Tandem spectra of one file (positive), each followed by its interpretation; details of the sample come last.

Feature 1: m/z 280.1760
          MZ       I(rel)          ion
     79.0545            1
     83.0857           10     C6H11+
     93.0700            1
     97.1013           10     C7H13+
    107.0856            3
    111.0805            5    C7H11O+
    113.0597            3
    125.0962           17    C8H13O+
    129.0911            1
    135.0805            2
    139.0755            1
    143.1067            1
    153.0910            2
    157.0861            3
    171.1017            5   C9H15O3+
    175.0967            7   C8H15O4+
    183.1018            3
    189.1123           24 C9H17O4+ (loss of C3H9NO2)
    201.1123           50 C10H17O4+ (loss of C2H9NO2)
    227.1281           37 C12H19O4+ (loss of 2 H2O + NH3)
    245.1386          100 C12H21O5+ (loss of H2O + NH3)
    263.1497            1
Interpretation: Tentatively the lipid MG 9:1;O2 (C12H22O6, [M+NH4]+). Estimated probability 0.55. RT = 5.0 min

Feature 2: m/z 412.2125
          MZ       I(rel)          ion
     87.0442            4    C4H7O2+
     89.0598            5
     99.0441            4    C5H7O2+
    105.0702            4      C8H9+
    113.0233            2    C5H5O3+
    119.0860            2     C9H11+
    123.0443            2    C7H7O2+
    133.0862            3
    137.0596            2    C8H9O2+
    143.0860            3    C11H11+
    150.0916           16   C9H12NO+
    157.0863            6   C8H13O3+
    161.0601            8   C10H9O2+
    163.0757            2  C10H11O2+
    175.0756            2  C11H11O2+
    187.0754            2  C12H11O2+
    189.0916            2  C12H13O2+
    202.1225            2  C13H16NO+
    215.1084            2
    227.1073            4  C15H15O2+
    253.1228           26  C17H17O2+
    313.1442            3 C19H21O4+ (loss of C5H9NO)
    331.1215            3
    331.1511            3
    334.1797            4
    341.1386            2 C20H21O5+ (loss of C4H9N)
    349.1283            3
    352.1913           22 C22H26NO3+ (loss of C2H4O2)
    359.1501            5
    376.1398            3
    377.1221            4
    377.1603            6
    394.1509            2
    395.1334            3
    395.1783            3
    412.2124          100 C24H30NO5+ precursor
Interpretation: Best ion formula, uncertain: C24H30NO5+. Estimated probability 0.88. RT = 4.8 min

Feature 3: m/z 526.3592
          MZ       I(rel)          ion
     89.0598            3
     93.0699            1
    133.0860            1
    182.1543           26  C11H20NO+
    200.1647           71 C11H22NO2+
    226.1804            1
    244.1911            2
    526.3594          100 C25H52NO10+ precursor
Interpretation: Best ion formula, uncertain: C25H52NO10+. Estimated probability 0.79. RT = 5.0 min

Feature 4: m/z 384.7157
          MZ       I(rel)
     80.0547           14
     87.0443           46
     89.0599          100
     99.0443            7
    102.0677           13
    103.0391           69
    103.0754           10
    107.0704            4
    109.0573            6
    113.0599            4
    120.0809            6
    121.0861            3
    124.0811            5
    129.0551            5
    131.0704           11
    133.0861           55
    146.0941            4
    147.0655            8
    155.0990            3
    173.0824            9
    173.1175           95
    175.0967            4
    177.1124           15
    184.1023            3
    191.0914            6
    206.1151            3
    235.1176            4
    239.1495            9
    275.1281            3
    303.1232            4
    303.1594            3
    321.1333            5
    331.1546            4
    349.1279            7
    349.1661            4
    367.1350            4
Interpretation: Fragments with one fitting formula: 173.1175 C9H17O3+, 173.0824 C9H9N4+, 147.0655 C6H11O4+, 131.0704 C6H11O3+, 129.0551 C6H9O3+, 120.0809 C8H10N+, 103.0754 C5H11O2+, 103.0391 C4H7O3+, 99.0443 C5H7O2+, 89.0599 C4H9O2+, 87.0443 C4H7O2+. Possible markers: 89.0599 (polyethylene glycol unit). No confident formula. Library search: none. RT = 5.1 min

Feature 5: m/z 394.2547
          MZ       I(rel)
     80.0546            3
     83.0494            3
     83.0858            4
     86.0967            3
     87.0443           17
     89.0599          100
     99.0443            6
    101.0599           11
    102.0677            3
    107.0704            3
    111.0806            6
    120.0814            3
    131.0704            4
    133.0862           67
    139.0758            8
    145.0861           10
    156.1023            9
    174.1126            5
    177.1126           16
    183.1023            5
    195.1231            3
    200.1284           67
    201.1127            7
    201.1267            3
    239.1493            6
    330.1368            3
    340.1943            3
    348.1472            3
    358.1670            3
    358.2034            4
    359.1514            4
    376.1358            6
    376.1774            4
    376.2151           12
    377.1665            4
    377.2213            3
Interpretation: Fragments with one fitting formula: 156.1023 C8H14NO2+, 145.0861 C7H13O3+, 139.0758 C8H11O2+, 111.0806 C7H11O+, 101.0599 C5H9O2+, 99.0443 C5H7O2+, 89.0599 C4H9O2+, 87.0443 C4H7O2+. Possible markers: 89.0599 (polyethylene glycol unit). No confident formula. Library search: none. RT = 4.8 min

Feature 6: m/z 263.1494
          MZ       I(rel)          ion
     79.0545            2
     81.0702            2
     83.0858           31     C6H11+
     87.0443            2
     91.0545            1
     93.0700            4
     95.0857            3
     97.0650            1
     97.1013           10     C7H13+
     99.0441            3
    107.0857            3
    111.0806           15    C7H11O+
    113.0598            2
    121.0650            3
    125.0963           13    C8H13O+
    129.0911            3
    135.0808            2
    139.0755            4
    143.1068            1
    153.0913            1
    157.0863            7   C8H13O3+
    157.1012            1
    161.0963            1
    171.1018            2
    175.0970           12 C8H15O4+ (loss of C4H8O2)
    183.1019            8 C10H15O3+ (loss of C2H8O3)
    189.1124           13 C9H17O4+ (loss of C3H6O2)
    199.1118            1
    201.1124          100 C10H17O4+ (loss of C2H6O2)
    203.1060            2
    217.1218            2
    227.1280           14 C12H19O4+ (loss of 2 H2O)
    231.1496            1
    245.1388           99 C12H21O5+ (loss of H2O)
Interpretation: Tentatively bis(2-hydroxyethyl) octanedioate, O=C(CCCCCCC(=O)OCCO)OCCO or a related isomer (C12H22O6, [M+H]+). Estimated probability 0.51. RT = 5.0 min.
Chance of each structure for C12H22O6 [M+H]+: 0.27 bis(2-hydroxyethyl) octanedioate, O=C(CCCCCCC(=O)OCCO)OCCO; 0.73 none of these

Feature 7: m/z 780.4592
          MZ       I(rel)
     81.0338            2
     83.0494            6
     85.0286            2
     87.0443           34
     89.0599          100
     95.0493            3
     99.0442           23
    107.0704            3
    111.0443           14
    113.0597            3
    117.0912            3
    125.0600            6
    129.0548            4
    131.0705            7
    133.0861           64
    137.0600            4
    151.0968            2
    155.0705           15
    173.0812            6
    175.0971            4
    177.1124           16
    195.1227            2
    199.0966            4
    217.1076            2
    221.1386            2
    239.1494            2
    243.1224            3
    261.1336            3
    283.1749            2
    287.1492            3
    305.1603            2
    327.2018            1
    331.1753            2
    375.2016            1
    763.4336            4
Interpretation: Fragments with one fitting formula: 173.0812 C8H13O4+, 155.0705 C8H11O3+, 131.0705 C6H11O3+, 125.0600 C7H9O2+, 111.0443 C6H7O2+, 99.0442 C5H7O2+, 89.0599 C4H9O2+, 87.0443 C4H7O2+, 83.0494 C5H7O+. Possible markers: 89.0599 (polyethylene glycol unit). No confident formula. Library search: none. RT = 4.9 min

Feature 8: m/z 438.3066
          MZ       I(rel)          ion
     89.0599            2
     93.0700            1
     95.0859            1
     98.0603            1
    121.1013            1
    133.0860            1
    182.1543           28  C11H20NO+
    200.1648           78 C11H22NO2+
    244.1911            2
    403.1341            1
    420.1628            1
    421.1448            1
    438.3074          100 C21H44NO8+ precursor
Interpretation: C21H44NO8+; most likely C21H43NO8 as [M+H]+. No structure assigned. Estimated probability 0.88. RT = 4.7 min.
Chance of each structure for C21H43NO8 [M+H]+: 0.14 O=C(CCCCCCCCO)NCCOCCOCCOCCOCCOCCO (in silico); 0.86 none of these

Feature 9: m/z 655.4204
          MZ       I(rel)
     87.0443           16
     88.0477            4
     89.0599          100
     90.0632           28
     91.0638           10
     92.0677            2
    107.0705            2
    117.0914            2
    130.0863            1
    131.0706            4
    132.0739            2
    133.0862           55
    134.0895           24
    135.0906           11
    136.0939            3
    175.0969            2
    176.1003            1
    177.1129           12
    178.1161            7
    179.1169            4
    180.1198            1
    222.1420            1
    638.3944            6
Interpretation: Fragments with one fitting formula: 89.0599 C4H9O2+, 87.0443 C4H7O2+. Possible markers: 89.0599 (polyethylene glycol unit). No confident formula. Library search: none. RT = 4.7 min

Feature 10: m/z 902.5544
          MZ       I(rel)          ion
     83.0493            2
     87.0443           24    C4H7O2+
     89.0599          100    C4H9O2+
     99.0442            3
    101.0599            9    C5H9O2+
    107.0706            2
    109.0652            1
    113.0596            1
    117.0912            2
    127.0755            2
    131.0704            6   C6H11O3+
    133.0862           72
    145.0862            6   C7H13O3+
    171.1017            2
    175.0967            4
    177.1125           21   C8H17O4+
    189.1120            1
    215.1283            2
    219.1229            1
    221.1391            3
    239.1499            2
    283.1750            2
    327.2026            1
Interpretation: Best ion formula, uncertain: C39H84NO21+. Estimated probability 0.61. RT = 5.1 min

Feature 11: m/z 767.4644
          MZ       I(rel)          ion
     87.0443           24    C4H7O2+
     89.0599          100    C4H9O2+
    107.0703            2
    113.0597            1
    117.0913            3
    130.0865            1
    131.0704            6   C6H11O3+
    133.0862           59
    175.0968            3
    177.1125           14   C8H17O4+
    221.1384            1
Interpretation: [M+H]+ of C34H70O18, probably HO-PEG17-OH, OCCOCCOCCOCCOCCOCCOCCOCCOCCOCCOCCOCCOCCOCCOCCOCCOCCO. Likely class: Organooxygen compounds. Estimated probability 0.80. RT = 5.1 min.
Chance of each structure for C34H70O18 [M+H]+: 0.80 HO-PEG17-OH, OCCOCCOCCOCCOCCOCCOCCOCCOCCOCCOCCOCCOCCOCCOCCOCCOCCO; 0.20 none of these

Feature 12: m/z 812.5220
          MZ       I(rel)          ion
     87.0443           25    C4H7O2+
     89.0599          100    C4H9O2+
     99.0443            2
    103.0391            2
    107.0704            3
    113.0599            2
    117.0550            2
    117.0915            3
    131.0704            6   C6H11O3+
    133.0861           68
    159.1020            1
    161.1172            1
    175.0971            4   C8H15O4+
    177.1124           19   C8H17O4+
    221.1385            3
    239.1492            1
    283.1757            2
    327.2002            1
    767.4626            3
    812.5236            7 C36H78NO18+ precursor
Interpretation: C36H78NO18+; most likely C36H74O18 as [M+NH4]+. No structure assigned. Likely class: Organooxygen compounds. Estimated probability 0.90. RT = 5.1 min.
Chance of each structure for C36H74O18 [M+NH4]+: 0.30 CCC(COCCOCCOCCOCCOCCO)(COCCOCCOCCOCCOCCO)COCCOCCOCCOCCOCCO; 0.05 CCC(COCCOCCOCCOCCO)(COCCOCCOCCOCCO)COCCOCCOCCOCCOCCOCCOCCO (in silico); 0.04 CCC(CO)(COCCOCCOCCOCCOCCOCCOCCO)COCCOCCOCCOCCOCCOCCOCCOCCO (in silico); 0.61 none of these

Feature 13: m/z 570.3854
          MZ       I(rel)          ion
     79.0549            1
     81.0704            1
     83.0496            2
     84.0812            1
     87.0443            3    C4H7O2+
     88.0761            1
     89.0599           13    C4H9O2+
     93.0703            2
     95.0495            1
     95.0858            1
     98.0604            1
     99.0443            1
    103.0393            3    C4H7O3+
    107.0860            2
    109.0654            1
    111.0444            2
    111.0806            1
    114.0917            1
    121.1013            2
    123.0808            1
    125.0599            1
    133.0862            7
    151.0757            1
    177.0912            1
    177.1122            2
    182.1186            3 C10H16NO2+
    182.1543           28  C11H20NO+
    200.1648           59 C11H22NO2+
    226.1810            2
    244.1918            2
    288.1853            1
    288.2192            3
    332.2076            2
    464.3268            2
    552.3328            1
    570.3878          100 C27H56NO11+ precursor
Interpretation: C27H56NO11+; most likely C27H55NO11 as [M+H]+. No structure assigned. Estimated probability 0.77. RT = 5.2 min.
Chance of each structure for C27H55NO11 [M+H]+: 0.19 O=C(CCCCCCCCO)NCCOCCOCCOCCOCCOCCOCCOCCOCCO (in silico); 0.81 none of these

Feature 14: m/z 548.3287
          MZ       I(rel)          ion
     87.0442            5    C4H7O2+
     89.0598           39    C4H9O2+
    117.0547          100    C5H9O3+
    117.0911            1
    131.0703            2
    133.0860           26
    161.0809           11   C7H13O4+
    177.1122            7   C8H17O4+
    221.1384            1
    249.1335            1
    531.3011            2
    548.3279            1 C23H50NO13+ precursor
Interpretation: [M+NH4]+ of C23H46O13, probably COC(=O)COCCOCCOCCOCCOCCOCCOCCOCCOCCOCCO. Likely class: Carboxylic acids and derivatives. Estimated probability 0.73. RT = 4.9 min.
Chance of each structure for C23H46O13 [M+NH4]+: 0.73 COC(=O)COCCOCCOCCOCCOCCOCCOCCOCCOCCOCCO; 0.04 O=C(O)CCOCCOCCOCCOCCOCCOCCOCCOCCOCCOCCO; 0.23 none of these

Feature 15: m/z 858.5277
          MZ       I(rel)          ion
     83.0494            2
     87.0443           24    C4H7O2+
     89.0599          100    C4H9O2+
     99.0442            3
    101.0599           10    C5H9O2+
    107.0704            3
    109.0651            1
    113.0599            2
    117.0913            2
    127.0756            2
    131.0705            6   C6H11O3+
    133.0861           72
    145.0862            6   C7H13O3+
    171.1016            2
    175.0968            4   C8H15O4+
    177.1124           21   C8H17O4+
    189.1125            2
    215.1281            2
    221.1387            3
    239.1492            2
    283.1761            2
    327.2018            1
Interpretation: Best ion formula, uncertain: C37H80NO20+. Estimated probability 0.69. RT = 5.0 min

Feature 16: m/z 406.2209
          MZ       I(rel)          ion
     83.0495            5     C5H7O+
     86.0967            4
     87.0443           13    C4H7O2+
     89.0599          100    C4H9O2+
     93.0702            4      C7H9+
     95.0493            6     C6H7O+
     99.0442            7    C5H7O2+
    103.0393            5    C4H7O3+
    107.0260           55   C4H8ClO+
    107.0858            4     C8H11+
    109.0650            5     C7H9O+
    111.0440            6    C6H7O2+
    119.0859            4
    120.0475            4
    121.0650            4
    123.0807            3
    133.0861           63
    145.1016            3
    151.0524           39 C6H12ClO2+
    151.0755            4
    155.0703            4
    177.1126           18   C8H17O4+
    195.0788           22 C8H16ClO3+
    221.1382            3
    239.1055            4
    265.1158            4
    301.1435            4
    342.1384            4
    342.1734            4
    360.1441            5
    365.1624            4
    370.1693            4
    388.1418            6
    388.1804            9
    389.1977           24
    406.2212           78 C16H37ClNO8+ precursor
Interpretation: Tentatively OCCOCCOCCOCCOCCOCCOCCOCCCl (C16H33ClO8, [M+NH4]+). Likely class: Organooxygen compounds. Estimated probability 0.65. RT = 5.0 min.
Chance of each structure for C16H33ClO8 [M+NH4]+: 0.65 OCCOCCOCCOCCOCCOCCOCCOCCCl; 0.35 none of these

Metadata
Source given for the study: environmental samples
Instrument: Q Exactive
This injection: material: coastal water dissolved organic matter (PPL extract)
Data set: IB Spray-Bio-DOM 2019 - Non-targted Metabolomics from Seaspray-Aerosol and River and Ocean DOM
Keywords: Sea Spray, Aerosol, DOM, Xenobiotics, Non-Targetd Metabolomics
